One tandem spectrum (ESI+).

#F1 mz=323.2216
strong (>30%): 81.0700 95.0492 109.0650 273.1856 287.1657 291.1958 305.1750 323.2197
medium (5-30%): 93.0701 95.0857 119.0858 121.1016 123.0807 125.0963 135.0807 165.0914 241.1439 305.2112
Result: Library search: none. No confident formula. Losses from the precursor: H2O to 305.2112, CH4O to 291.1958. By mass alone: 165.0914 C10H13O2+, 135.0807 C9H11O+, 125.0963 C8H13O+, 123.0807 C8H11O+, 119.0858 C9H11+, 109.0650 C7H9O+, 95.0857 C7H11+, 95.0492 C6H7O+, 93.0701 C7H9+, 81.0700 C6H9+. It comes off at 16.6 min.

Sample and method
Source given for the study: environmental samples
Extract: PPL solid-phase extraction
Material: algae extract
Method: laboratory 24
Project: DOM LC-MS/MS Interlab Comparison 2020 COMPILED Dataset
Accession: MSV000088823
